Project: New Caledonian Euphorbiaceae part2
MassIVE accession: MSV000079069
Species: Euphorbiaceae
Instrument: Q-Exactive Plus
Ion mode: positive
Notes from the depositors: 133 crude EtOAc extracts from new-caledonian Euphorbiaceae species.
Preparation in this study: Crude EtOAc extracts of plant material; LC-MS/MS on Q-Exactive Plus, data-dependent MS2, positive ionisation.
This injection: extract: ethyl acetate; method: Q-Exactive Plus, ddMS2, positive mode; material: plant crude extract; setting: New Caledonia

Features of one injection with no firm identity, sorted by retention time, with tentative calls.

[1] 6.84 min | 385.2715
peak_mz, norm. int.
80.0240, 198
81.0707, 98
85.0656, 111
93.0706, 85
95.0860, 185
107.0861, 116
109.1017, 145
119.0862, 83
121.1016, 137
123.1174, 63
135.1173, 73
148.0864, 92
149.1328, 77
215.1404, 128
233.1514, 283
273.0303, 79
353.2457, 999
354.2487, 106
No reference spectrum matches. No confident formula. Low-mass fragments fit 149.1328 C11H17+, 135.1173 C10H15+, 123.1174 C9H15+, 119.0862 C9H11+, 109.1017 C8H13+, 107.0861 C8H11+, 95.0860 C7H11+, 80.0240 C3H2N3+.

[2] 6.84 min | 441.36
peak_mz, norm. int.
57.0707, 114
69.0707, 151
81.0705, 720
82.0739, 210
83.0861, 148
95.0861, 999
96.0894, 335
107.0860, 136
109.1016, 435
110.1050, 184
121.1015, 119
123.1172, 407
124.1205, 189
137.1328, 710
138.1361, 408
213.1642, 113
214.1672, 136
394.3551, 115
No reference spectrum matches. No confident formula. Low-mass fragments fit 137.1328 C10H17+, 123.1172 C9H15+, 109.1016 C8H13+, 107.0860 C8H11+, 95.0861 C7H11+, 83.0861 C6H11+, 81.0705 C6H9+.

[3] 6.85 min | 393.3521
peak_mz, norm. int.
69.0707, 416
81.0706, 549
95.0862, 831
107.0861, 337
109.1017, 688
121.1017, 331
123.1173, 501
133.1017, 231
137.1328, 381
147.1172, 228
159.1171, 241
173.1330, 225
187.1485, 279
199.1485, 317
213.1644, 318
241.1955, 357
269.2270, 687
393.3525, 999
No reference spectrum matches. No confident formula. Low-mass fragments fit 173.1330 C13H17+, 159.1171 C12H15+, 147.1172 C11H15+, 137.1328 C10H17+, 123.1173 C9H15+, 109.1017 C8H13+, 107.0861 C8H11+, 95.0862 C7H11+.

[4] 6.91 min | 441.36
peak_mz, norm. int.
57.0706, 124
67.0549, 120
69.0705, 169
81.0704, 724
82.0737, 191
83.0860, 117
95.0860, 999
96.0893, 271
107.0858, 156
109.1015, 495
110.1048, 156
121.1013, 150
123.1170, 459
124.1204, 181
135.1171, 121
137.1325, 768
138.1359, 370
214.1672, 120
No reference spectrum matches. No confident formula. Low-mass fragments fit 137.1325 C10H17+, 135.1171 C10H15+, 123.1170 C9H15+, 109.1015 C8H13+, 107.0858 C8H11+, 95.0860 C7H11+, 83.0860 C6H11+, 81.0704 C6H9+, 69.0705 C5H9+, 67.0549 C5H7+.

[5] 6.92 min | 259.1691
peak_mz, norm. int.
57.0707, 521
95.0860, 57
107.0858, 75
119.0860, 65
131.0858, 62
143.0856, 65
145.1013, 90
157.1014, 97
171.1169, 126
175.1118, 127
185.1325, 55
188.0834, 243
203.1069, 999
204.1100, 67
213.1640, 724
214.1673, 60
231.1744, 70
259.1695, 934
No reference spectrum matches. No confident formula. Low-mass fragments fit 171.1169 C13H15+, 157.1014 C12H13+, 145.1013 C11H13+, 143.0856 C11H11+, 131.0858 C10H11+, 119.0860 C9H11+, 107.0858 C8H11+, 95.0860 C7H11+.

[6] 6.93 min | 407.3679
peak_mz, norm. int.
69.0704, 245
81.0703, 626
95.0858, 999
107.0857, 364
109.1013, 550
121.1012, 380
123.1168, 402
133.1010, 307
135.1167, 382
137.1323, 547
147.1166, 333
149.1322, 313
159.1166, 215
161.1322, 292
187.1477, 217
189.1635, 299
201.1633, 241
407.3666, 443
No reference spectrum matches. No confident formula. Low-mass fragments fit 161.1322 C12H17+, 159.1166 C12H15+, 149.1322 C11H17+, 147.1166 C11H15+, 137.1323 C10H17+, 135.1167 C10H15+, 123.1168 C9H15+, 109.1013 C8H13+, 107.0857 C8H11+, 95.0858 C7H11+, 81.0703 C6H9+, 69.0704 C5H9+.

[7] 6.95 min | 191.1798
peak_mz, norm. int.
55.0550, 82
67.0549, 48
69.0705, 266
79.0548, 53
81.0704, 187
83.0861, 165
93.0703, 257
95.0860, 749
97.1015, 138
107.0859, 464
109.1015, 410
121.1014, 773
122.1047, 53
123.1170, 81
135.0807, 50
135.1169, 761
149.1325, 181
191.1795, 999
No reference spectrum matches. No confident formula. Low-mass fragments fit 149.1325 C11H17+, 135.1169 C10H15+, 123.1170 C9H15+, 109.1015 C8H13+, 107.0859 C8H11+, 97.1015 C7H13+, 95.0860 C7H11+, 93.0703 C7H9+, 83.0861 C6H11+, 81.0704 C6H9+, 79.0548 C6H7+, 69.0705 C5H9+, 67.0549 C5H7+.

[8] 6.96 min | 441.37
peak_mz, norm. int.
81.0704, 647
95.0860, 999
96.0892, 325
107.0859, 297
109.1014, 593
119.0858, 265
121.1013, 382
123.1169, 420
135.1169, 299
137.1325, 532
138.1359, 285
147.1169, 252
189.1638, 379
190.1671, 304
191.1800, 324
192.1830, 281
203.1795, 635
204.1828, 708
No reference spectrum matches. No confident formula. Low-mass fragments fit 147.1169 C11H15+, 137.1325 C10H17+, 135.1169 C10H15+, 123.1169 C9H15+, 119.0858 C9H11+, 109.1014 C8H13+, 107.0859 C8H11+, 95.0860 C7H11+, 81.0704 C6H9+.
